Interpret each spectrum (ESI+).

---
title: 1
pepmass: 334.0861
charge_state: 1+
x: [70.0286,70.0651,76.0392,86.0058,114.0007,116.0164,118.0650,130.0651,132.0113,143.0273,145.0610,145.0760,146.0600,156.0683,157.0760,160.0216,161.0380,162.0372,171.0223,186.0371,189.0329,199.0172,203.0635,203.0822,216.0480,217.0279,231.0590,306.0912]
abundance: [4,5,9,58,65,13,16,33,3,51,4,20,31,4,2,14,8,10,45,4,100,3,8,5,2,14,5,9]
Likely formula C15H15N3O4S ([M+H]+, ion C15H16N3O4S+). Elutes at 4.7 min.
Annotated peaks: 70.0651 C4H8N+; 76.0392 C2H6NO2+; 86.0058 C3H4NS+; 114.0007 C4H4NOS+; 116.0164 C4H6NOS+; 118.0650 C8H8N+; 130.0651 C9H8N+; 143.0273 C5H7N2OS+; 145.0610 C5H9N2O3+; 145.0760 C9H9N2+; 146.0600 C9H8NO+; 160.0216 C9H6NS+; 162.0372 C9H8NS+; 203.0635 C11H11N2S+; 203.0822 C11H11N2O2+; 217.0279 C7H9N2O4S+; 231.0590 C12H11N2OS+; 306.0912 C14H16N3O3S+ (loss of CO)
Ranked candidates for C15H15N3O4S [M+H]+: O=C(O)CNC(=O)C1CSC(c2c[nH]c3ccccc23)C(=O)N1 (in silico) 15%; O=CN1C(C(=O)NCC(=O)O)CSC1c1c[nH]c2ccccc12 (in silico) 3%; something else 82%

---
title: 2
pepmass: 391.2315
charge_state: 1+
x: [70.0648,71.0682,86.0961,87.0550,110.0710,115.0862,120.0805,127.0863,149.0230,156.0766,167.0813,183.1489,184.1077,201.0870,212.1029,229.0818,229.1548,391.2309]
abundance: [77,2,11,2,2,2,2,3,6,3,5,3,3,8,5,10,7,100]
Small ions: 86.0961 C5H12N+, 70.0648 C4H8N+. Commonly read as 86.0961 (leucine or isoleucine immonium), 70.0648 (proline immonium), though other structures fit. Elutes at 4.5 min.

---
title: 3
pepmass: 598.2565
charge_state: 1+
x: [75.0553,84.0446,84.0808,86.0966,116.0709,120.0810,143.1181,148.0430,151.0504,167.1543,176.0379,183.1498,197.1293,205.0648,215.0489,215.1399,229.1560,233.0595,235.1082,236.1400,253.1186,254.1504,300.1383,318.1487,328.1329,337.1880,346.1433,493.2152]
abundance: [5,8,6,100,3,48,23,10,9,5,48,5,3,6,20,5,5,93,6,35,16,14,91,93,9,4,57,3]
Small ions: 143.1181 C7H15N2O+, 120.0810 C8H10N+, 86.0966 C5H12N+, 84.0808 C5H10N+, 84.0446 C4H6NO+. Commonly read as 120.0810 (phenylalanine immonium), 86.0966 (leucine or isoleucine immonium), though other structures fit. Elutes at 4.6 min.

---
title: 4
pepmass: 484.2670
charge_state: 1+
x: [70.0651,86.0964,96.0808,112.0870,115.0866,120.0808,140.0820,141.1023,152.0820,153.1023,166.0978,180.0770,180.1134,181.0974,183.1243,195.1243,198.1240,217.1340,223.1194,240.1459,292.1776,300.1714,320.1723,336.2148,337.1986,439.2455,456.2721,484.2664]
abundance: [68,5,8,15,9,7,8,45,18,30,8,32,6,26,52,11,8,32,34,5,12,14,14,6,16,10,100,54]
Precursor loses CO to 456.2721, CH3NO to 439.2455. Small ions: 153.1023 C8H13N2O+, 152.0820 C7H10N3O+, 141.1023 C7H13N2O+, 140.0820 C6H10N3O+, 120.0808 C8H10N+, 115.0866 C5H11N2O+, 112.0870 C5H10N3+, 96.0808 C6H10N+, 70.0651 C4H8N+. Commonly read as 70.0651 (proline immonium), though other structures fit. Elutes at 4.7 min.

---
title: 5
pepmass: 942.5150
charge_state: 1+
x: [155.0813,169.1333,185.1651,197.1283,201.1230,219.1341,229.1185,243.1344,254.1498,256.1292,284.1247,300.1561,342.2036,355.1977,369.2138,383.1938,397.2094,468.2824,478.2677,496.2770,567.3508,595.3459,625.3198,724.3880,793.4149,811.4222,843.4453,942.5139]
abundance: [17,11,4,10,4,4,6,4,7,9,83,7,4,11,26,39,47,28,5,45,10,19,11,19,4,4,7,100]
Likely formula C42H71N9O15 ([M+H]+, ion C42H72N9O15+). Elutes at 4.7 min.
Annotated peaks: 155.0813 C7H11N2O2+; 169.1333 C9H17N2O+; 185.1651 C10H21N2O+; 197.1283 C10H17N2O2+; 201.1230 C9H17N2O3+; 219.1341 C9H19N2O4+; 229.1185 C10H17N2O4+; 254.1498 C12H20N3O3+; 256.1292 C11H18N3O4+; 843.4453 C37H63N8O14+ (loss of C5H9NO); 942.5139 precursor

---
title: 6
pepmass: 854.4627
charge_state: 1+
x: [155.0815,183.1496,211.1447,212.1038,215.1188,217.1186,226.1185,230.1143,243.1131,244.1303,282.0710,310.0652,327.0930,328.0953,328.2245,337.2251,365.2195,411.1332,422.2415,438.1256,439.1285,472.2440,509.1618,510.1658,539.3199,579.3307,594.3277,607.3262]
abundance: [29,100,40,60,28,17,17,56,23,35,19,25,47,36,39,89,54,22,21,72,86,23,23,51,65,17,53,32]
Likely formula C38H63N9O13 ([M+H]+, ion C38H64N9O13+). This scan alone may not settle the call. Elutes at 4.5 min.
Annotated peaks: 155.0815 C7H11N2O2+; 183.1496 C10H19N2O+; 211.1447 C11H19N2O2+; 212.1038 C9H14N3O3+; 215.1188 C13H15N2O+; 217.1186 C9H17N2O4+; 226.1185 C10H16N3O3+; 243.1131 C14H15N2O2+; 509.1618 C20H25N6O10+

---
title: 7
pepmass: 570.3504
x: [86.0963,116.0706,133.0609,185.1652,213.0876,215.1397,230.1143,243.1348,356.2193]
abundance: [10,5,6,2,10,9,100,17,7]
Likely formula C27H47N5O8 ([M+H]+, ion C27H48N5O8+). This scan alone may not settle the call. Elutes at 4.6 min.
Annotated peaks: 86.0963 C5H12N+; 116.0706 C5H10NO2+; 133.0609 C4H9N2O3+; 213.0876 C9H13N2O4+; 215.1397 C10H19N2O3+; 230.1143 C9H16N3O4+; 243.1348 C11H19N2O4+

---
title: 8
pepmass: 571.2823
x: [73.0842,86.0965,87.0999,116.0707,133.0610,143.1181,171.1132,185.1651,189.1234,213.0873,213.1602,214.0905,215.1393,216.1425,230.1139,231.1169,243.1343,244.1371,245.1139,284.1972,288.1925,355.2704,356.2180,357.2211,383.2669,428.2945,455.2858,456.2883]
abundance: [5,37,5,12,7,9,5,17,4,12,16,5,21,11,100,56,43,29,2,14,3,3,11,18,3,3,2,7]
Small ions: 143.1181 C7H15N2O+, 116.0707 C5H10NO2+, 86.0965 C5H12N+. Commonly read as 86.0965 (leucine or isoleucine immonium), though other structures fit. Elutes at 4.6 min.

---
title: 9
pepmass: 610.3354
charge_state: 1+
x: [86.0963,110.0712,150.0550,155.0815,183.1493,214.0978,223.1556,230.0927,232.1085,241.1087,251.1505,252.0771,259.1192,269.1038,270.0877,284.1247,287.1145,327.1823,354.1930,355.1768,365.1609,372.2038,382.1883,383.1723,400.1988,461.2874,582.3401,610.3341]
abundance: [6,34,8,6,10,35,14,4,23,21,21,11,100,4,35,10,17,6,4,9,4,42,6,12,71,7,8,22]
Likely formula C31H43N7O6 ([M+H]+, ion C31H44N7O6+). Elutes at 4.6 min.
Annotated peaks: 86.0963 C5H12N+; 110.0712 C5H8N3+; 150.0550 C8H8NO2+; 155.0815 C7H11N2O2+; 183.1493 C10H19N2O+; 214.0978 C12H12N3O+; 223.1556 C11H19N4O+; 232.1085 C12H14N3O2+; 241.1087 C13H13N4O+; 251.1505 C12H19N4O2+; 252.0771 C14H10N3O2+; 259.1192 C13H15N4O2+; 270.0877 C14H12N3O3+; 287.1145 C14H15N4O3+; 327.1823 C18H23N4O2+; 354.1930 C19H24N5O2+; 355.1768 C19H23N4O3+; 365.1609 C20H21N4O3+; 372.2038 C19H26N5O3+; 382.1883 C20H24N5O3+; 383.1723 C20H23N4O4+; 400.1988 C20H26N5O4+; 461.2874 C23H37N6O4+; 582.3401 C30H44N7O5+ (loss of CO); 610.3341 precursor

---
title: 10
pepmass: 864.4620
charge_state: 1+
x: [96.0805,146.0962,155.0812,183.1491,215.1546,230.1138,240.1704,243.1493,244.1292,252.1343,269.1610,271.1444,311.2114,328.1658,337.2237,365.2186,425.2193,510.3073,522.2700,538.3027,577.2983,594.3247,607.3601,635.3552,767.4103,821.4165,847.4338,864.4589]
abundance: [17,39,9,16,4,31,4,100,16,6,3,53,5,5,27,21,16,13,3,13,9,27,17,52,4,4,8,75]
Best ion formula, uncertain: C43H62N9O10+. Elutes at 4.7 min.
Annotated peaks: 96.0805 C6H10N+; 146.0962 C10H12N+; 155.0812 C7H11N2O2+; 183.1491 C10H19N2O+; 230.1138 C9H16N3O4+; 243.1493 C15H19N2O+; 244.1292 C10H18N3O4+; 252.1343 C12H18N3O3+; 271.1444 C16H19N2O2+; 311.2114 C20H27N2O+; 328.1658 C18H22N3O3+; 577.2983 C27H41N6O8+; 594.3247 C27H44N7O8+; 767.4103 C38H55N8O9+ (loss of C5H7NO); 821.4165 C41H57N8O10+ (loss of C2H5N); 847.4338 C43H59N8O10+ (loss of NH3); 864.4589 precursor

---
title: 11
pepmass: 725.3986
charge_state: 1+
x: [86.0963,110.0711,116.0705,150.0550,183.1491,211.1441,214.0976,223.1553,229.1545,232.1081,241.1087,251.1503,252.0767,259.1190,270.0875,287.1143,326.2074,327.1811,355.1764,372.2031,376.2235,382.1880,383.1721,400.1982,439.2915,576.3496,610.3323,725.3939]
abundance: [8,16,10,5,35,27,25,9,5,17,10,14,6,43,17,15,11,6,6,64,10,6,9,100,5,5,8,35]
Small ions: 116.0705 C5H10NO2+, 110.0711 C5H8N3+, 86.0963 C5H12N+. Commonly read as 110.0711 (histidine immonium), though other structures fit. Elutes at 4.6 min.

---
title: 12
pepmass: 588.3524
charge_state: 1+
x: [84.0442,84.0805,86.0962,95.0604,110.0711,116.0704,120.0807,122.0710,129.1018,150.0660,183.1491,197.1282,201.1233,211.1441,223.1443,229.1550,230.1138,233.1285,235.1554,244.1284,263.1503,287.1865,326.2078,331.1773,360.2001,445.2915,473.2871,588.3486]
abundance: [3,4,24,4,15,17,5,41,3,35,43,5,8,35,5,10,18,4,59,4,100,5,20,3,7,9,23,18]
Likely formula C29H45N7O6 ([M+H]+, ion C29H46N7O6+). Elutes at 4.6 min.
Annotated peaks: 84.0805 C5H10N+; 86.0962 C5H12N+; 110.0711 C5H8N3+; 116.0704 C5H10NO2+; 120.0807 C8H10N+; 122.0710 C6H8N3+; 150.0660 C7H8N3O+; 183.1491 C10H19N2O+; 197.1282 C10H17N2O2+; 201.1233 C9H17N2O3+; 211.1441 C11H19N2O2+; 223.1443 C12H19N2O2+; 229.1550 C11H21N2O3+; 230.1138 C9H16N3O4+; 233.1285 C13H17N2O2+; 235.1554 C12H19N4O+; 244.1284 C10H18N3O4+; 263.1503 C13H19N4O2+; 360.2001 C13H26N7O5+; 445.2915 C23H37N6O3+; 473.2871 C24H37N6O4+; 588.3486 precursor

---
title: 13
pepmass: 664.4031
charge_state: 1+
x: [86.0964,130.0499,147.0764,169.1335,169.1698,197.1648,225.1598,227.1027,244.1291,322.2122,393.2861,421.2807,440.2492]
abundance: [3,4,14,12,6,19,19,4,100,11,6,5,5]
Likely formula C32H53N7O8 ([M+H]+, ion C32H54N7O8+). Elutes at 4.7 min.
Annotated peaks: 130.0499 C5H8NO3+; 147.0764 C5H11N2O3+; 169.1335 C9H17N2O+; 169.1698 C10H21N2+; 197.1648 C11H21N2O+; 225.1598 C12H21N2O2+; 227.1027 C10H15N2O4+; 244.1291 C10H18N3O4+; 322.2122 C17H28N3O3+; 440.2492 C20H34N5O6+

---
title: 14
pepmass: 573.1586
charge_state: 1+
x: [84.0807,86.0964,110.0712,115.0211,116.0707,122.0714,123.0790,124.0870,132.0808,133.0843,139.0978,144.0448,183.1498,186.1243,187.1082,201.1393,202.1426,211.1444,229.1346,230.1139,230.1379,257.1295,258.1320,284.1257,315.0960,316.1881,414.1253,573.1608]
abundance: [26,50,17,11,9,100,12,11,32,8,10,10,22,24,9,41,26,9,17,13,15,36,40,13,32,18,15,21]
Small ions: 139.0978 C6H11N4+, 132.0808 C9H10N+, 124.0870 C6H10N3+, 122.0714 C6H8N3+, 116.0707 C5H10NO2+, 110.0712 C5H8N3+, 86.0964 C5H12N+, 84.0807 C5H10N+. Commonly read as 110.0712 (histidine immonium), 86.0964 (leucine or isoleucine immonium), 84.0807 (lysine or pipecolate immonium), though other structures fit. Elutes at 4.7 min.

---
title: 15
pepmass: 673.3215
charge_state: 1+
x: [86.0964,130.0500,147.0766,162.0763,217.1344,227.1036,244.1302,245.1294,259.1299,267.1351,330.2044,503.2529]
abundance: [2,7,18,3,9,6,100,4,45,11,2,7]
Small ions: 147.0766 C5H11N2O3+, 130.0500 C5H8NO3+. Elutes at 4.6 min.

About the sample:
Organism or sample type: Escherichia coli
Instrument: Orbitrap ID-X
Method: Orbitrap ID-X LC-MS/MS
Extract: XAD resin
Title: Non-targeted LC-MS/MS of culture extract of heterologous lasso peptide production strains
